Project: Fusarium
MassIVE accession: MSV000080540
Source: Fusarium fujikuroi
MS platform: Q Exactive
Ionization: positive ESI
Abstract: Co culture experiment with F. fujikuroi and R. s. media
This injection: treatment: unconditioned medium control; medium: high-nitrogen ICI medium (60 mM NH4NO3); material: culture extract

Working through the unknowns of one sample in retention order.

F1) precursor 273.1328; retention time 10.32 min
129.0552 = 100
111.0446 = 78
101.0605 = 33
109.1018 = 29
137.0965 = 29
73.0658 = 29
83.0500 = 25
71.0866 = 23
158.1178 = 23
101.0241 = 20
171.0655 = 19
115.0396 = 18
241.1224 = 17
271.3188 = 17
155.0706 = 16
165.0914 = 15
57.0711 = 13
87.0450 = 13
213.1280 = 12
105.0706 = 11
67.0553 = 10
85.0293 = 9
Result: C13H21O6+; most likely C13H20O6 as [M+H]+. No structure assigned.

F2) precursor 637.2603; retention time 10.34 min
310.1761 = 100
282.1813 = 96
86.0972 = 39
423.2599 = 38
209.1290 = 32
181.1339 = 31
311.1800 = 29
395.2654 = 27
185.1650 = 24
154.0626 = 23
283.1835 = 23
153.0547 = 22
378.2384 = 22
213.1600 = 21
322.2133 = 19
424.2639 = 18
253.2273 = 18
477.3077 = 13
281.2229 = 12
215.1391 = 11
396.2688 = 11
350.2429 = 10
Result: Low-mass fragments fit 86.0972 C5H12N+.

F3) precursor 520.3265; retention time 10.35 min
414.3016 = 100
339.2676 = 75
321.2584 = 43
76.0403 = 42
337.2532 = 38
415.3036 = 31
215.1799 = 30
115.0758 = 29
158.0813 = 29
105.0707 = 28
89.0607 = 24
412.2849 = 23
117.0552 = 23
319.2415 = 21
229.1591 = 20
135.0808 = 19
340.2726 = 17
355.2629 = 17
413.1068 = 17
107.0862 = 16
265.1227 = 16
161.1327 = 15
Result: C29H46NO7+; most likely C29H45NO7 as [M+H]+. No structure assigned. Class: Steroids and steroid derivatives.

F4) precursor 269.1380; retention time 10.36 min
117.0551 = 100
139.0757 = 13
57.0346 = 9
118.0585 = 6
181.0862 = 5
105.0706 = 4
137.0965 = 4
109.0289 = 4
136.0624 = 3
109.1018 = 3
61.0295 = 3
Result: Tentative composition C14H21O5+.

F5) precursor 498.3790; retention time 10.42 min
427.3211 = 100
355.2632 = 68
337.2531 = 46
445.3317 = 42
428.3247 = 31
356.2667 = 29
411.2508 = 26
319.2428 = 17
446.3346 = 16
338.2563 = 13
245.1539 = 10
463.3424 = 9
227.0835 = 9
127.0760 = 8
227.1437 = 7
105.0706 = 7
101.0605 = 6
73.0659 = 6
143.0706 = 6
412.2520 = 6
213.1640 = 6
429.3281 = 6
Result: Likely CCC(O)COC(=O)CCC(C)C1CCC2C3C(O)CC4CC(O)CCC4(C)C3CC(O)C12C or a close isomer (C28H48O6, [M+NH4]+). Much of the strong signal is not assigned to this ion.

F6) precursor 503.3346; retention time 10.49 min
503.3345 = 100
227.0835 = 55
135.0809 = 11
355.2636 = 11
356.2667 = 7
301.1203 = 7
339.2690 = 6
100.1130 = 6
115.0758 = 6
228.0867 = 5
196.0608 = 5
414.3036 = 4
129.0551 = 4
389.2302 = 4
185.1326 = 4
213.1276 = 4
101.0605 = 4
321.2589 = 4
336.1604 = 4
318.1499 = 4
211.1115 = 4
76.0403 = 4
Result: Likely CCC(O)COC(=O)CCC(C)C1CCC2C3C(O)CC4CC(O)CCC4(C)C3CC(O)C12C or a close isomer (C28H48O6, [M+Na]+). Class: Steroids and steroid derivatives. This ion alone may not settle the call.

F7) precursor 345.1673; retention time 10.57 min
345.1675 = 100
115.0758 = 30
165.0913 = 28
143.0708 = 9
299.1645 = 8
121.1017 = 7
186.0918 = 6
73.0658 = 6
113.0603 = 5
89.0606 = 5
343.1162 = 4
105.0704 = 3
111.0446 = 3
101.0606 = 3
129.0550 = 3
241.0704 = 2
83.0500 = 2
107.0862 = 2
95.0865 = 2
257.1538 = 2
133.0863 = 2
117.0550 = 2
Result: Precursor loses CH2O2 to 299.1645. C18H26NaO5+; most likely C18H26O5 as [M+Na]+. No structure assigned.

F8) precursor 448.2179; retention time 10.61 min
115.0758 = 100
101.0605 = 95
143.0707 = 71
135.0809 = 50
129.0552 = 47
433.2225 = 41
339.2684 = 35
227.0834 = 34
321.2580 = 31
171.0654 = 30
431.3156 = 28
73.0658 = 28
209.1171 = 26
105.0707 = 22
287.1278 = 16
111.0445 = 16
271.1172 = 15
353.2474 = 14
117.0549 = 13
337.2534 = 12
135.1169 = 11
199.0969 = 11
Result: C20H34NO10+; most likely C20H30O10 as [M+NH4]+. No structure assigned.

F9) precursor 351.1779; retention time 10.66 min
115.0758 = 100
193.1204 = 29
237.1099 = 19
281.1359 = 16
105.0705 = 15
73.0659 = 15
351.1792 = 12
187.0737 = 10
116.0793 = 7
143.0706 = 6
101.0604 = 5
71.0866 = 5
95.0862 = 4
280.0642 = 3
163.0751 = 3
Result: C17H28NaO6+; most likely C17H28O6 as [M+Na]+. No structure assigned. This ion alone may not settle the call.

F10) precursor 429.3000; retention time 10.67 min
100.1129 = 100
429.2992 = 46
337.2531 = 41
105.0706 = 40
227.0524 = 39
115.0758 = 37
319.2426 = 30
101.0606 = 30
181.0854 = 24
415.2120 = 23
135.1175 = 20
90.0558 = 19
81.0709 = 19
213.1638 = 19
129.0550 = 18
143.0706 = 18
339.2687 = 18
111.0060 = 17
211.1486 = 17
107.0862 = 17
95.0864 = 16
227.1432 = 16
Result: Tentative composition C27H41O4+.

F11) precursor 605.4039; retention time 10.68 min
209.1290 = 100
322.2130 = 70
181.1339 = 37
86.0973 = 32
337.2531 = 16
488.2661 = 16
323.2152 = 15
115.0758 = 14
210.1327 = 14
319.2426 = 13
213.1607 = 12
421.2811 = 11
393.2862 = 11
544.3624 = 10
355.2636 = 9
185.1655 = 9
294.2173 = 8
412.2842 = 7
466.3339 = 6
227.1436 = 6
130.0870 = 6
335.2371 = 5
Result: Low-mass fragments fit 130.0870 C6H12NO2+, 86.0973 C5H12N+.

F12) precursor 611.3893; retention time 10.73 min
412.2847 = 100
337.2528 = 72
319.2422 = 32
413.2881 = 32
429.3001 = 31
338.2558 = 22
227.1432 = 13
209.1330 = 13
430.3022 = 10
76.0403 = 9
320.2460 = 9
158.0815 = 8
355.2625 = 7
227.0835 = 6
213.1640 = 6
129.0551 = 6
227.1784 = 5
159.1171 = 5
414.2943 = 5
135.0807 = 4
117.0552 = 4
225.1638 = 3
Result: C32H55N2O9+; most likely C32H51NO9 as [M+NH4]+. No structure assigned. Class: Steroids and steroid derivatives.

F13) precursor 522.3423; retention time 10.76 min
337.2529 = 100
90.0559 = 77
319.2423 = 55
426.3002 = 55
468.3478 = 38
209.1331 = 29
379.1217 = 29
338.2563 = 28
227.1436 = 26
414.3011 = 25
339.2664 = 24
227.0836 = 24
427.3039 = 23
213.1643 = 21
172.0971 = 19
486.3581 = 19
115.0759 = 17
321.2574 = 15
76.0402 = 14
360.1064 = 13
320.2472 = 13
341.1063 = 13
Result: C29H48NO7+; most likely C29H47NO7 as [M+H]+. No structure assigned.

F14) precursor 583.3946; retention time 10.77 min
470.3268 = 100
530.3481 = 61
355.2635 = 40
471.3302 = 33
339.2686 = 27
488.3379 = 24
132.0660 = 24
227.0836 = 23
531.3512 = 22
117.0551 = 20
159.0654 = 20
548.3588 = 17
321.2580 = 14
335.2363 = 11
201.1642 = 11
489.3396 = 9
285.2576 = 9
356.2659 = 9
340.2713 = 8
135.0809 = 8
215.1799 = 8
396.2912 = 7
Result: Precursor loses H2O + NH3 to 548.3588. Low-mass fragments fit 132.0660 C5H10NO3+, 117.0551 C5H9O3+.

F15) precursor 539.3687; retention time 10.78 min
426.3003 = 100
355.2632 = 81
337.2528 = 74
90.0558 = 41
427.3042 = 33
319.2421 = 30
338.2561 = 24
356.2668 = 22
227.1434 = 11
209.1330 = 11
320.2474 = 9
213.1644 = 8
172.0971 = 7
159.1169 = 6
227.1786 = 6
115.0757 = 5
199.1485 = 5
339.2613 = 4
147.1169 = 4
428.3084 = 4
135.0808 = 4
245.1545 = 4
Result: C29H51N2O7+; most likely C29H47NO7 as [M+NH4]+. No structure assigned.
